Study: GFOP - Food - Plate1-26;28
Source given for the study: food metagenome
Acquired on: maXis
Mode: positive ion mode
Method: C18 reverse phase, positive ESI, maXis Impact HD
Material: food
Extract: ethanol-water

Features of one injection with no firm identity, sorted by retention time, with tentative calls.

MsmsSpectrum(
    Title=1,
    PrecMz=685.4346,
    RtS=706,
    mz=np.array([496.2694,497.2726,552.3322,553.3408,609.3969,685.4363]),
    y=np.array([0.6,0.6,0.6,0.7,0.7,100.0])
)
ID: Tentative composition C42H63NaO4P+. This ion alone may not settle the call.

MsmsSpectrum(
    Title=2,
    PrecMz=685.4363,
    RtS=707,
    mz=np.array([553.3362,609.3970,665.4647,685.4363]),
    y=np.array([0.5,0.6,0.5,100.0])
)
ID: Tentative composition C42H63NaO4P+. This ion alone may not settle the call.

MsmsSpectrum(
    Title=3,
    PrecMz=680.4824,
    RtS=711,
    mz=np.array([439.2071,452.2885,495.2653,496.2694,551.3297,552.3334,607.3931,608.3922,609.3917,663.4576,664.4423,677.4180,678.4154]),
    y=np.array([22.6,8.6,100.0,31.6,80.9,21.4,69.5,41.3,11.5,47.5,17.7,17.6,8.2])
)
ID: Tentative composition C42H67NO4P+.

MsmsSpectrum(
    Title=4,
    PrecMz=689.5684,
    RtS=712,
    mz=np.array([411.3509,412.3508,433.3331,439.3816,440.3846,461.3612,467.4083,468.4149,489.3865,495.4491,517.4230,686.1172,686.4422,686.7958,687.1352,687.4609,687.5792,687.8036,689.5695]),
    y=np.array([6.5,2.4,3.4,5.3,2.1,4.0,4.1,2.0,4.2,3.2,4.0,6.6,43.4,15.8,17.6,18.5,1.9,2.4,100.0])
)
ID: Ion formula C41H78NaO6+; adduct and structure open.

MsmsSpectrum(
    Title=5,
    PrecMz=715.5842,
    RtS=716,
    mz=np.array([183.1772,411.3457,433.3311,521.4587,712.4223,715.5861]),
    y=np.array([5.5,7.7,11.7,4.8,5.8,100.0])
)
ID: Tentative composition C43H80NaO6+.
Peak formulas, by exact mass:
- m/z 411.3457 C23H48NaO4+
- m/z 433.3311 C25H46NaO4+
- m/z 715.5861 C43H80NaO6+ precursor

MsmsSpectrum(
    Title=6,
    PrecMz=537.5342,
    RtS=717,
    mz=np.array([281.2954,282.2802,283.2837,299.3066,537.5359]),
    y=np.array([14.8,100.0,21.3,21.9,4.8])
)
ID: Tentatively N-[2-(hexadecanoylamino)ethyl]hexadecanamide, CCCCCCCCCCCCCCCC(=O)NCCNC(=O)CCCCCCCCCCCCCCC or a related isomer (C34H68N2O2, [M+H]+). Likely class: Fatty Acyls.
Candidates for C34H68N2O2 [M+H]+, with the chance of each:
- 68% N-[2-(hexadecanoylamino)ethyl]hexadecanamide, CCCCCCCCCCCCCCCC(=O)NCCNC(=O)CCCCCCCCCCCCCCC
- 32% not listed
Peak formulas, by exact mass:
- m/z 281.2954 C18H37N2+
- m/z 282.2802 C18H36NO+
- m/z 299.3066 C18H39N2O+
- m/z 537.5359 C34H69N2O2+ precursor

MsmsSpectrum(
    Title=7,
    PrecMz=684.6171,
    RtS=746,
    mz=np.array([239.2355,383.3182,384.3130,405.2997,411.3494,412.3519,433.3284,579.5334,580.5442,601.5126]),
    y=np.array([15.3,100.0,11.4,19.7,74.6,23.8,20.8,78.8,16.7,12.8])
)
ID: Tentative composition C41H82NO6+.
Peak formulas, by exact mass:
- m/z 383.3182 C23H43O4+
- m/z 384.3130 C22H42NO4+
- m/z 411.3494 C25H47O4+

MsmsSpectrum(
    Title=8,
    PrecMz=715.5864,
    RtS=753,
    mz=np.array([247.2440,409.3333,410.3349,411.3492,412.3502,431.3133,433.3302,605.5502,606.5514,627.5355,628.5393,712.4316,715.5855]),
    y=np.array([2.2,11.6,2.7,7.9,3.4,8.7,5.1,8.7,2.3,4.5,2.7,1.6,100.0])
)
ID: Ion C43H80NaO6+, likely [M+Na]+ of C43H80O6; structure open. Likely class: Glycerolipids.
Peak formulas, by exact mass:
- m/z 247.2440 C18H31+
- m/z 409.3333 C25H45O4+
- m/z 411.3492 C25H47O4+
- m/z 433.3302 C25H46NaO4+
- m/z 605.5502 C37H74NaO4+
- m/z 715.5855 C43H80NaO6+ precursor

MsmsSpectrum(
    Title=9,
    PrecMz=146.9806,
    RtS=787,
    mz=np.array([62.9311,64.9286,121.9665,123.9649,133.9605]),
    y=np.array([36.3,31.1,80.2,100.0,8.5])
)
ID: Reads as inorganic or metal-containing ion.
